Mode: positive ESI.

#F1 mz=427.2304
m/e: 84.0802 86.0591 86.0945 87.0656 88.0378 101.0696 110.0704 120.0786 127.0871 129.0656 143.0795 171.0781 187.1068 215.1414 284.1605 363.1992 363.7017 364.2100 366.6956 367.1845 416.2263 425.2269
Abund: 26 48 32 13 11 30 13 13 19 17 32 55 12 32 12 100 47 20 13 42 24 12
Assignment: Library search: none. No confident formula. Fragments with one fitting formula: 127.0871 C6H11N2O+, 86.0591 C4H8NO+, 84.0802 C5H10N+. Observed at 2.0 min.

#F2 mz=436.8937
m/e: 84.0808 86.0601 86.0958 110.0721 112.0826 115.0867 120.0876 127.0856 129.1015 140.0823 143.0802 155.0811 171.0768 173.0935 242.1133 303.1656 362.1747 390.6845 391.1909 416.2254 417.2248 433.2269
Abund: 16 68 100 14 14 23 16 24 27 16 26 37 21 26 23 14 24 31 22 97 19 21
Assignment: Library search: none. No confident formula. Fragments with one fitting formula: 115.0867 C5H11N2O+, 86.0958 C5H12N+, 86.0601 C4H8NO+, 84.0808 C5H10N+. Observed at 2.1 min.

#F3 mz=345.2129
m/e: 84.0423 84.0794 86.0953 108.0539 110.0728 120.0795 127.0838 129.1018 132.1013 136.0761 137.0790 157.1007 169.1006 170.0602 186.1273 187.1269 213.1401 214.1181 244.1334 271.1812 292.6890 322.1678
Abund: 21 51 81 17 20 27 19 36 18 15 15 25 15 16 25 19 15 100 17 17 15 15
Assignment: C15H29N4O5+; most likely C15H28N4O5 as [M+H]+. No structure assigned. A better scan would help confirm this. (p = 0.93). Observed at 2.1 min.
Fragment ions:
84.0794 C5H10N+
86.0953 C5H12N+
132.1013 C6H14NO2+
136.0761 C8H10NO+
157.1007 C12H13+
169.1006 C13H13+
170.0602 C11H8NO+
186.1273 C13H16N+
214.1181 C9H16N3O3+
244.1334 C13H16N4O+•

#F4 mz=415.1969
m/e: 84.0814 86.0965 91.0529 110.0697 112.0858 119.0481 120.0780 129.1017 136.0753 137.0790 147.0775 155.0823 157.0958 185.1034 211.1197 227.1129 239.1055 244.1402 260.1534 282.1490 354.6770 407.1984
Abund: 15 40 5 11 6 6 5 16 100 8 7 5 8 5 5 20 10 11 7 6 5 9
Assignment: Ion formula probably C21H27N4O5+. A better scan would help confirm this. (p = 0.69). Observed at 2.1 min.
Fragment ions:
84.0814 C5H10N+
86.0965 C5H12N+
91.0529 C7H7+
112.0858 C5H10N3+
119.0481 C8H7O+
136.0753 C8H10NO+
147.0775 C5H11N2O3+
155.0823 C7H11N2O2+
157.0958 C7H13N2O2+
185.1034 C7H13N4O2+
211.1197 C9H15N4O2+
227.1129 C9H15N4O3+
239.1055 C16H15O2+
282.1490 C18H20NO2+

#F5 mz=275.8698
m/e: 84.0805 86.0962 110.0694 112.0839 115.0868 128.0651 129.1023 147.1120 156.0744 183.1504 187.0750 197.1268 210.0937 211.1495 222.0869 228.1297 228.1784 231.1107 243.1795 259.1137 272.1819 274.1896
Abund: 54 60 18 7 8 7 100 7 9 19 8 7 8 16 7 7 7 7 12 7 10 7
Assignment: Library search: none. No confident formula. Observed at 2.0 min.

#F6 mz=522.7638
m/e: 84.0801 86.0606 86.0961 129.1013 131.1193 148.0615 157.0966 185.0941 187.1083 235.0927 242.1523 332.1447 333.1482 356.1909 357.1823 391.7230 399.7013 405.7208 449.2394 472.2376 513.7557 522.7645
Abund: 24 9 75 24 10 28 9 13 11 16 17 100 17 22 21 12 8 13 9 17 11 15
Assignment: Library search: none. No confident formula. Fragments with one fitting formula: 86.0961 C5H12N+, 86.0606 C4H8NO+, 84.0801 C5H10N+. Observed at 2.1 min.

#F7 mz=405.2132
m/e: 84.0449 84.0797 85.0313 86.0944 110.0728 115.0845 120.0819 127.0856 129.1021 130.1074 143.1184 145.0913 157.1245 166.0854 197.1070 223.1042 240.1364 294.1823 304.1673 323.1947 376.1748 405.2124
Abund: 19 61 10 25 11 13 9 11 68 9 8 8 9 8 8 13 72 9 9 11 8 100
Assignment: Ion formula probably C20H29N4O5+. A better scan would help confirm this. (p = 0.77). Observed at 2.1 min.
Fragment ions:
84.0449 C4H6NO+
84.0797 C5H10N+
127.0856 C6H11N2O+
143.1184 C7H15N2O+
166.0854 C9H12NO2+
197.1070 C13H13N2+
223.1042 C6H15N4O5+
323.1947 C17H27N2O4+ loss of C3H2N2O
376.1748 C18H24N4O5+•
405.2124 C20H29N4O5+ precursor

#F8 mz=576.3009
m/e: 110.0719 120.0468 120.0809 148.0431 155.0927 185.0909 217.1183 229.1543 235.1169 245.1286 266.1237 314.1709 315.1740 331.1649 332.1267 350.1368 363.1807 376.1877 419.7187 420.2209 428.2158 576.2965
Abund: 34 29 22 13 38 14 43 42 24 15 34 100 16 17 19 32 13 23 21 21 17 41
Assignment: C28H42N5O8+; most likely C28H41N5O8 as [M+H]+. No structure assigned. A better scan would help confirm this. (p = 0.71). Observed at 2.0 min.
Fragment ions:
110.0719 C5H8N3+
155.0927 C6H11N4O+
185.0909 C8H13N2O3+
217.1183 C9H17N2O4+
229.1543 C11H21N2O3+
235.1169 C10H19O6+
245.1286 C14H17N2O2+
314.1709 C14H24N3O5+
331.1649 C18H23N2O4+
332.1267 C18H20O6+•
350.1368 C16H20N3O6+
363.1807 C20H27O6+
376.1877 C19H26N3O5+
576.2965 C28H42N5O8+ precursor

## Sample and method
Study organism: Homo sapiens
MS platform: maXis
Study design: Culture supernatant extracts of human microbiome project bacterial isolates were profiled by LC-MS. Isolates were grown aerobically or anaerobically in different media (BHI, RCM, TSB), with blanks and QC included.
Sample metadata: strain: Cardiobacterium valvarum F0432; method: C18 reverse phase, positive ESI, maXis Impact HD; extract: SPE, 100% methanol elution; medium: reinforced clostridial medium; material: culture supernatant; setting: aerobic
Data set: HMP cultures full set
Tags: bacteria, cultures, gut
